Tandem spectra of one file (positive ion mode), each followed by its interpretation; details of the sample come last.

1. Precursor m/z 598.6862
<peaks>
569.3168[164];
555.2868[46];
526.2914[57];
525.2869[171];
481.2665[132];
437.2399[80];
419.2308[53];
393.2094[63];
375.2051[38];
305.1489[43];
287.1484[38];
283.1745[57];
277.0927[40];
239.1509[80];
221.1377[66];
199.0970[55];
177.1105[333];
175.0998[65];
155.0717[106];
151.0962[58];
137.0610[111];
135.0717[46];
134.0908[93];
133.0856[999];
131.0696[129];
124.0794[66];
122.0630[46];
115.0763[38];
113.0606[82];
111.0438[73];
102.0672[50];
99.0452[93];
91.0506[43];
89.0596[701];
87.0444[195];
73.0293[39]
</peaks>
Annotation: Fragments with one fitting formula: 133.0856 C6H13O3+, 89.0596 C4H9O2+, 87.0444 C4H7O2+. Often a marker: 133.0856 (polyethylene glycol unit), 89.0596 (polyethylene glycol unit); isomers are possible. Observed at 284 s.

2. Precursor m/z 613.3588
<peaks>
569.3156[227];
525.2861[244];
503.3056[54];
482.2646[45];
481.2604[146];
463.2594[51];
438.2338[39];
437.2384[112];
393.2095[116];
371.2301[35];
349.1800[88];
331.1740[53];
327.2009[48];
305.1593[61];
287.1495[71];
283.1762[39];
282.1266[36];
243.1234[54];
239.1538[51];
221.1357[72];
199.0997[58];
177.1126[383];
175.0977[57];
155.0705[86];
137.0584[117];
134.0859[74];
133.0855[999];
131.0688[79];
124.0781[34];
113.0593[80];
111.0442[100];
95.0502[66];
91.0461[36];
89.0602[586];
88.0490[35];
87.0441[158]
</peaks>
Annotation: Fragments with one fitting formula: 133.0855 C6H13O3+, 89.0602 C4H9O2+, 87.0441 C4H7O2+. Often a marker: 133.0855 (polyethylene glycol unit), 89.0602 (polyethylene glycol unit); isomers are possible. Observed at 285 s.

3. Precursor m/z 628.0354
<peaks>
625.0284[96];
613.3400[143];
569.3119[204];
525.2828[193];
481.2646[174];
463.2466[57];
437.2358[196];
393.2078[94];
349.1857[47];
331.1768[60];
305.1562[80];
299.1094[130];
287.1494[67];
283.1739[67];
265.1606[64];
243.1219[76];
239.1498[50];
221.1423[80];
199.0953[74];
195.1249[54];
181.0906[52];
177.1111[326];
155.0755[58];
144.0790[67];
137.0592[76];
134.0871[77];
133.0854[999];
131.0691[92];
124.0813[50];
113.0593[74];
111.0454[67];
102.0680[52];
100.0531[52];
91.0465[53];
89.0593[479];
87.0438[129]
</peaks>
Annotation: Fragments with one fitting formula: 133.0854 C6H13O3+, 89.0593 C4H9O2+, 87.0438 C4H7O2+. Often a marker: 133.0854 (polyethylene glycol unit), 89.0593 (polyethylene glycol unit); isomers are possible. Observed at 286 s.

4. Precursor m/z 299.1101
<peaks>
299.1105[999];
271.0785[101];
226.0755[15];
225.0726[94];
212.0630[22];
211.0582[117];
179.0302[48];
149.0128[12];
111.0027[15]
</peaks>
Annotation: Mass differences fit C2H4 to 271.0785. Main product ions: 271.0785 C10H16NaO7+, 225.0726 C9H14NaO5+, 211.0582 C8H12NaO5+, 179.0302 C7H8NaO4+. Likely Triethyl citrate, CCOC(=O)CC(O)(CC(=O)OCC)C(=O)OCC (C12H20O7, [M+Na]+). Likely class: Carboxylic acids and derivatives. Confidence 0.90. Observed at 287 s.
Ranked candidates for C12H20O7 [M+Na]+: Triethyl citrate, CCOC(=O)CC(O)(CC(=O)OCC)C(=O)OCC (0.90) | something else (0.10)

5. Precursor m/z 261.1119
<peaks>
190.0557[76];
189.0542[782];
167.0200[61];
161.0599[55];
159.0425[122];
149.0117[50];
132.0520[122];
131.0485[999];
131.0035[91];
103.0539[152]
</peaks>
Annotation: [M+H]+ of C15H16O4; a weak lead is Isomeranzin, COc1ccc2ccc(=O)oc2c1CC(=O)C(C)C or something close to it. Likely class: Coumarins and derivatives. Confidence 0.56. Observed at 323 s.
Ranked candidates: Meranzin, COc1ccc2ccc(=O)oc2c1CC(O)C(C)(C)O as [M+H-H2O]+ (0.13) | Isomeranzin, COc1ccc2ccc(=O)oc2c1CC(=O)C(C)C as [M+H]+ (0.09) | Meranzin, COc1ccc2ccc(=O)oc2c1CC1OC1(C)C as [M+H]+ (0.08) | something else (0.70)

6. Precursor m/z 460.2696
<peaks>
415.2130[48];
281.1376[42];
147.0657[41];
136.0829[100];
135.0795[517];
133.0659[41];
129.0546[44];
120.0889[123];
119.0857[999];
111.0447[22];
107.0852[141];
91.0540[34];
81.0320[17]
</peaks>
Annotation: Ion formula probably C26H38NO6+. This scan alone may not settle the call. Confidence 0.70. Observed at 379 s.

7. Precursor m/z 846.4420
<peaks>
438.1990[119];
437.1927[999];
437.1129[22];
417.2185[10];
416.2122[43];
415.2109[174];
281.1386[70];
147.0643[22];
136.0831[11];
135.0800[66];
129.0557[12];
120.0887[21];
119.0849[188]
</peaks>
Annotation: Ion formula probably C48H64NO12+. This ion alone may not settle the call. Observed at 380 s.

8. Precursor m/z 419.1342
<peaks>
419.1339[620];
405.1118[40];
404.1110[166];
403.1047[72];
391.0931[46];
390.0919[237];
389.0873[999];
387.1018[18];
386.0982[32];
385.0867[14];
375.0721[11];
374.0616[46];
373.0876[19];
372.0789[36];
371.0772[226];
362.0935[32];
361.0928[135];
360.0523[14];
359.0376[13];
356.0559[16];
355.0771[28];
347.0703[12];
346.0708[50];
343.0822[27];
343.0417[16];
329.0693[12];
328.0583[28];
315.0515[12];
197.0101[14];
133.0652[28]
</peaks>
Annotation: [M+H]+ of C21H22O9; a weak lead is 7-Hydroxy-3,3',4',5,6,8-hexamethoxyflavone, COc1ccc(-c2oc3c(OC)c(O)c(OC)c(OC)c3c(=O)c2OC)cc1OC or something close to it. Likely class: Flavonoids. Confidence 0.53. Observed at 389 s.
Ranked candidates for C21H22O9 [M+H]+: COc1ccc(-c2oc3c(OC)c(OC)c(OC)c(O)c3c(=O)c2OC)cc1OC (0.30) | Natsudaidain, COc1ccc(-c2oc3c(OC)c(OC)c(OC)c(OC)c3c(=O)c2O)cc1OC (0.07) | 7-Hydroxy-3,3',4',5,6,8-hexamethoxyflavone, COc1ccc(-c2oc3c(OC)c(O)c(OC)c(OC)c3c(=O)c2OC)cc1OC (0.05) | Gardenin A, COc1cc(-c2cc(=O)c3c(O)c(OC)c(OC)c(OC)c3o2)cc(OC)c1OC (0.03) | something else (0.55)

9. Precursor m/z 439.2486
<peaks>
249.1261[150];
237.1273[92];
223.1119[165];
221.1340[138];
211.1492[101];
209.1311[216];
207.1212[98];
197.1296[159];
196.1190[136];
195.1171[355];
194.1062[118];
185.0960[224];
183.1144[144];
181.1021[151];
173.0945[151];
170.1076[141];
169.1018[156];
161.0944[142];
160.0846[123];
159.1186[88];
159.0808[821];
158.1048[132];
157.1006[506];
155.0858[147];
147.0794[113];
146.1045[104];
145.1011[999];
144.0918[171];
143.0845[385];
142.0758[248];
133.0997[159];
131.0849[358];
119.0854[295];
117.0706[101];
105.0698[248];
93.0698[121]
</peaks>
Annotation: Ion formula C27H35O5+; adduct and structure open. This scan alone may not settle the call. Confidence 0.93. Observed at 449 s.

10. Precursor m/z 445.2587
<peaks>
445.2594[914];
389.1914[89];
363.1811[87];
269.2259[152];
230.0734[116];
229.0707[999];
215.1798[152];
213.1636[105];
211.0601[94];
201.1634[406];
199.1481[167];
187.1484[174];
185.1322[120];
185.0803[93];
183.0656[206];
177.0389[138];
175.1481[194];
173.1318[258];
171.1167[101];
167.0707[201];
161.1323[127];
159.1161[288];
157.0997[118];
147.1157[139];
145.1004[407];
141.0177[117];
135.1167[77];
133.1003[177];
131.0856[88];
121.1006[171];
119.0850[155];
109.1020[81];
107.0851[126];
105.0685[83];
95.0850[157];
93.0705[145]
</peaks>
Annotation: Mass differences fit C6H8O6 to 269.2259. Ion formula probably C26H37O6+. Confidence 0.52. Observed at 459 s.

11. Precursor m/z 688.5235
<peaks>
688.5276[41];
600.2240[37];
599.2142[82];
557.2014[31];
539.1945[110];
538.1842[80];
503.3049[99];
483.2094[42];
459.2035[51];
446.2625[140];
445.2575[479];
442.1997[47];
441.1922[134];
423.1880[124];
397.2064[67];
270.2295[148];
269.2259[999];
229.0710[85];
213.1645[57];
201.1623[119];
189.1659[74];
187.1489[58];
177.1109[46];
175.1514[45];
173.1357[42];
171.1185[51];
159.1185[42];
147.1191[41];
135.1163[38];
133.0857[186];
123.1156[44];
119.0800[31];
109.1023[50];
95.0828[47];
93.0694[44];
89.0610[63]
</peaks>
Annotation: Ion formula probably C34H74NO12+. This scan alone may not settle the call. Observed at 463 s.

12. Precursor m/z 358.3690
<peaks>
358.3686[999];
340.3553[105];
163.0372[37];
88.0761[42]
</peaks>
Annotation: Ion formula C22H48NO2+; adduct and structure open. Observed at 466 s.

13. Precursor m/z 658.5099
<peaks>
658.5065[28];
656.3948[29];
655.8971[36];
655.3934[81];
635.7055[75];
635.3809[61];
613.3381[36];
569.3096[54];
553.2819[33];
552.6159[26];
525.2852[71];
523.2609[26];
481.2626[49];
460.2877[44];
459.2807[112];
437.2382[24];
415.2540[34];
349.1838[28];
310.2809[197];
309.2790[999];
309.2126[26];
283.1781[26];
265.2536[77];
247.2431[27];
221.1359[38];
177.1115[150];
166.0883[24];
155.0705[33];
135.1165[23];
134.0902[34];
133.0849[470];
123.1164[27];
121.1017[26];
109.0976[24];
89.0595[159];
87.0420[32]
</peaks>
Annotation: C33H72NO11+; most likely C33H68O11 as [M+NH4]+. No structure assigned. This scan alone may not settle the call. Confidence 0.85. Observed at 486 s.
Ranked candidates for C33H68O11 [M+NH4]+: CCCCCCCCCCCC(C)OCCOCCOCCOCCOCCOCCOCCOCCOCCOCCO (0.11) | C13-Alcohol-10-ethoxylate, CCCCCCCCCCCCCOCCOCCOCCOCCOCCOCCOCCOCCOCCOCCO (0.09) | something else (0.80)

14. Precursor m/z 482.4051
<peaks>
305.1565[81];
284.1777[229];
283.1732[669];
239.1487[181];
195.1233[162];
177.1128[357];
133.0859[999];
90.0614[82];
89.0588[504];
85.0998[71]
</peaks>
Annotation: C25H56NO7+; most likely C25H52O7 as [M+NH4]+. No structure assigned. Likely class: Organooxygen compounds. This scan alone may not settle the call. Confidence 0.84. Observed at 489 s.
Ranked candidates for C25H52O7 [M+NH4]+: CCCCCCCCCCCCCOCCOCCOCCOCCOCCOCCO (0.22) | CCCCCCCCCCCC(C)OCCOCCOCCOCCOCCOCCO (in silico) (0.06) | something else (0.72)

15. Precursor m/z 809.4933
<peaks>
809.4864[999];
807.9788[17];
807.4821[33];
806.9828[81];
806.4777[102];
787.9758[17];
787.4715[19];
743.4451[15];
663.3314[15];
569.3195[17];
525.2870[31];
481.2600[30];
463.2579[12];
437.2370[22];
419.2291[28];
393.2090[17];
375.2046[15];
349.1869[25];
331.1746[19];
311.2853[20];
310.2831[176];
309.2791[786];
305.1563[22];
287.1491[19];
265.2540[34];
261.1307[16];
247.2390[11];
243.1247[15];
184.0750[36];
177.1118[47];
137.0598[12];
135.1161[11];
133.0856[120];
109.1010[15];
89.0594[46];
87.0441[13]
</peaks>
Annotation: Fragments with one fitting formula: 133.0856 C6H13O3+, 89.0594 C4H9O2+. Often a marker: 133.0856 (polyethylene glycol unit); isomers are possible. Observed at 493 s.

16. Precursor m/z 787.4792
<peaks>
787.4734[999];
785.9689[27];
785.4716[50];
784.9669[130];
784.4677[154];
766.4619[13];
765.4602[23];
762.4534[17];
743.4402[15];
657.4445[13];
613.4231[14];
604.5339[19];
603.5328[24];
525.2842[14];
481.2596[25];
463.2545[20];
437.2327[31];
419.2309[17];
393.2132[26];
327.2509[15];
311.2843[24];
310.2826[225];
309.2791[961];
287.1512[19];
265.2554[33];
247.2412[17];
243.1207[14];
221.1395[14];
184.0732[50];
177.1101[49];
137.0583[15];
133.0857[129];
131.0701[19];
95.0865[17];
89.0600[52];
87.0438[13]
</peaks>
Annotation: Fragments with one fitting formula: 133.0857 C6H13O3+, 89.0600 C4H9O2+. Observed at 494 s.

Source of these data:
Source given for the study: food metagenome
MS platform: maXis
Material: food
Extract: ethanol-water
Method: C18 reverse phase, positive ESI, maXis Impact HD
Data set: GFOP - Food - Plate1-26;28
Keywords: Food, Global FoodOmics, GFOP, Beverage
